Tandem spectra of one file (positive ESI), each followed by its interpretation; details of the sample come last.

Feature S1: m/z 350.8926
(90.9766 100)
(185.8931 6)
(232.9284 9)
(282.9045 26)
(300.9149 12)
Reads as inorganic or metal-containing ion. (p = 0.80). tR 524 s.

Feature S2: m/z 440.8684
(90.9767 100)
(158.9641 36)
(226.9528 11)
Reads as inorganic or metal-containing ion. (p = 0.80). tR 366 s.

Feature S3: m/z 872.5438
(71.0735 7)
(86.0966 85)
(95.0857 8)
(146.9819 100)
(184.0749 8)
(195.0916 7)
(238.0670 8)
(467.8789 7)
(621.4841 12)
Unknown. tR 359 s.

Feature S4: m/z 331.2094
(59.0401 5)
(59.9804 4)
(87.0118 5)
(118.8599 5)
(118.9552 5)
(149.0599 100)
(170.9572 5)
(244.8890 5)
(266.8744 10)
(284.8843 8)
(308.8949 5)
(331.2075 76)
Composition C15H32NaO6+; not identified further. This ion alone may not settle the call. tR 127 s.

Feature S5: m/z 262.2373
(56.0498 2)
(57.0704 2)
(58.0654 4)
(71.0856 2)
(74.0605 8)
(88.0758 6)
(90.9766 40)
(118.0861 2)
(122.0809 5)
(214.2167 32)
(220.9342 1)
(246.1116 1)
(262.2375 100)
Composition C14H32NO3+; not identified further. (p = 0.94). tR 133 s.
Possible structures for C14H32NO3 [M]+ (probability): CCCCCCCCCC[N+](O)(CCO)CCO (in silico), p=0.15; something else, p=0.85
Fragment ions: 262.2375: precursor; 214.2167: C13H28NO+; 122.0809: C4H12NO3+; 118.0861: C5H12NO2+; 88.0758: C4H10NO+; 74.0605: C3H8NO+; 71.0856: C5H11+; 58.0654: C3H8N+; 57.0704: C4H9+; 56.0498: C3H6N+

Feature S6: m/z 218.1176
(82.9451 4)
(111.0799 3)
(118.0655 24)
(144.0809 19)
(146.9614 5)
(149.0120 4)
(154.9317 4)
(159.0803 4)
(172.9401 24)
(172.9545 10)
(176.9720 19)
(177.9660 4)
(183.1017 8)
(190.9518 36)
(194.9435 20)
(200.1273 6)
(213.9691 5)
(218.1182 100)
Likely formula C13H15NO2 ([M+H]+, ion C13H16NO2+). tR 114 s.

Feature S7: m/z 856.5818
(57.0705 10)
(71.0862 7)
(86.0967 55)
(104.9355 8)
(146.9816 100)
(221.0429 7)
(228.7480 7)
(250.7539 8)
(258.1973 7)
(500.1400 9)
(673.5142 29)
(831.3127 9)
Likely formula C48H84NO8P ([M+Na]+, ion C48H84NNaO8P+). A better scan would help confirm this. (p = 0.83). tR 241 s.
Fragment ions: 146.9816: C2H5NaO4P+; 86.0967: C5H12N+; 71.0862: C5H11+; 57.0705: C4H9+

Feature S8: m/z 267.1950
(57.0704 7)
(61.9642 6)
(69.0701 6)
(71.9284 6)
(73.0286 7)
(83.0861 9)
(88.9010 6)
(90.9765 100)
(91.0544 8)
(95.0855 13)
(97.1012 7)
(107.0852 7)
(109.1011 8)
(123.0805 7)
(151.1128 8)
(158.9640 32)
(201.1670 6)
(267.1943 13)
Composition C16H27O3+; not identified further. A better scan would help confirm this. Some main peaks are unassigned, so the spectrum may be mixed. tR 142 s.

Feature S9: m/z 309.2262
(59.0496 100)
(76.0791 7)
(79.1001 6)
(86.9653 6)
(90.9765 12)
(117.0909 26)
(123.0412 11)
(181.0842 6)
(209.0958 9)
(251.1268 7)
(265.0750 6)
[M+H]+ of C15H32O6; best candidate, uncertain: PPG (5), CC(O)COC(C)COC(C)COC(C)COC(C)CO. (p = 0.62). tR 127 s.
Possible structures for C15H32O6 [M+H]+ (probability): PPG (5), CC(O)COC(C)COC(C)COC(C)COC(C)CO, p=0.62; CC(O)COCC(C)OC(C)COCC(C)OC(C)CO, p=0.05; something else, p=0.33
Fragment ions: 117.0909: C6H13O2+; 59.0496: C3H7O+

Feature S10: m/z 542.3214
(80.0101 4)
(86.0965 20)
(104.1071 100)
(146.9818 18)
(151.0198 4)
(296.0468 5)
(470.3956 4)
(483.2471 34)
Likely formula C26H50NO7P ([M+Na]+, ion C26H50NNaO7P+). (p = 0.95). tR 148 s.
Fragment ions: 483.2471: C23H41NaO7P+; 146.9818: C2H5NaO4P+; 104.1071: C5H14NO+; 86.0965: C5H12N+; 80.0101: C2H3NNaO+
